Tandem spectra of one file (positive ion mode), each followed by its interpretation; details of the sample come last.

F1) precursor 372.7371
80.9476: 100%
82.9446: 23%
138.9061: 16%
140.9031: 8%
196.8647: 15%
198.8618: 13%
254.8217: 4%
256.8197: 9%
Reads as inorganic or metal-containing ion. Estimated probability 0.80. It comes off at 1.3 min.

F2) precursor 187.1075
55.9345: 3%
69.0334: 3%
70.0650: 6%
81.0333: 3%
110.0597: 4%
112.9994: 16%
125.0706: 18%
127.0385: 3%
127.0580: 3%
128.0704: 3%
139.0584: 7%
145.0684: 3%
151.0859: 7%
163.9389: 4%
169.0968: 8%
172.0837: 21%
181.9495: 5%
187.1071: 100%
Ion formula probably C8H15N2O3+. Estimated probability 0.72. It comes off at 1.3 min.
Assigned peaks: 69.0334 = C4H5O+ loss of C4H10N2O2; 70.0650 = C4H8N+ loss of C4H7NO3; 81.0333 = C5H5O+ loss of C3H10N2O2; 110.0597 = C6H8NO+ loss of C2H7NO2; 125.0706 = C6H9N2O+ loss of C2H6O2; 127.0385 = C6H7O3+ loss of C2H8N2; 128.0704 = C6H10NO2+ loss of C2H5NO; 151.0859 = C8H11N2O+ loss of 2 H2O; 169.0968 = C8H13N2O2+ loss of H2O; 187.1071 = C8H15N2O3+ (precursor)

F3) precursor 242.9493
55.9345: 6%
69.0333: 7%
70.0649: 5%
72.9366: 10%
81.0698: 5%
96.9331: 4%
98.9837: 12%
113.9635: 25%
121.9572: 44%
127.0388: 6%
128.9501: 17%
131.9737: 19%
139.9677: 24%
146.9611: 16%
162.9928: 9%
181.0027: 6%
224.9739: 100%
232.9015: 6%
Reads as inorganic or metal-containing ion. Estimated probability 0.65. It comes off at 1.5 min.

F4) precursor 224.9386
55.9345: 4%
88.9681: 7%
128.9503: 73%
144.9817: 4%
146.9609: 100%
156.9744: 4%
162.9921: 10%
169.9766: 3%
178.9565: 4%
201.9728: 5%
Reads as inorganic or metal-containing ion. Estimated probability 0.80. It comes off at 1.6 min.

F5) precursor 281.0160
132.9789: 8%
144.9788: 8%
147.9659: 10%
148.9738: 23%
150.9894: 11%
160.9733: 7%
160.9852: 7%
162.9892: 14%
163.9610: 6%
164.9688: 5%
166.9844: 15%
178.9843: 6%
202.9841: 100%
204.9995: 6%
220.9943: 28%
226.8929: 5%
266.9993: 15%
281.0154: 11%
Neutral losses: C2H4O2 to 220.9943, C5H8O4 to 148.9738. It comes off at 1.8 min.

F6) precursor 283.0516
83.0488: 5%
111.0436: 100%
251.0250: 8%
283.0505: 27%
Ranked ion formulas (unconfirmed): C16H12O3P+ 0.11. By mass alone: 83.0488 C5H7O+. It comes off at 2.3 min.

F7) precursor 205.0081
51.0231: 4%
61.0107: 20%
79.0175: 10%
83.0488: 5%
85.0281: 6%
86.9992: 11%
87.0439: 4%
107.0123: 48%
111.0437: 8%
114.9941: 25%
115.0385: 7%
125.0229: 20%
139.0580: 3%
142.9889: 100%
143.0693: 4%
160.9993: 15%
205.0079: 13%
Reads as calcium adduct ion (CaC5H11NO3S+). Estimated probability 0.60. It comes off at 2.3 min.

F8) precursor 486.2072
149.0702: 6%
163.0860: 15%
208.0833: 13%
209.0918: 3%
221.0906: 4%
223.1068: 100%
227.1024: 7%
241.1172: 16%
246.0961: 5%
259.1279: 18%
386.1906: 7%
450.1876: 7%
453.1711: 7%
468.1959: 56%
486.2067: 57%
Ion formula probably C21H32N3O10+. Estimated probability 0.59. It comes off at 2.3 min.
Assigned peaks: 149.0702 = C8H9N2O+; 163.0860 = C9H11N2O+; 208.0833 = C10H12N2O3+•; 223.1068 = C11H15N2O3+; 227.1024 = C10H15N2O4+; 241.1172 = C11H17N2O4+; 246.0961 = C10H16NO6+; 259.1279 = C11H19N2O5+; 386.1906 = C17H28N3O7+ loss of C4H4O3; 468.1959 = C21H30N3O9+ loss of H2O; 486.2067 = C21H32N3O10+ (precursor)

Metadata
Source given for the study: environmental samples
Study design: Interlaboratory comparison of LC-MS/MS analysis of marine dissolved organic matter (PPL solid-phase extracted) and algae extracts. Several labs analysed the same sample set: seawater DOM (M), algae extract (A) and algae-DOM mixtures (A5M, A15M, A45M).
Extract: PPL solid-phase extraction
Material: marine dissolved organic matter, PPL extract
Method: laboratory 16
Study: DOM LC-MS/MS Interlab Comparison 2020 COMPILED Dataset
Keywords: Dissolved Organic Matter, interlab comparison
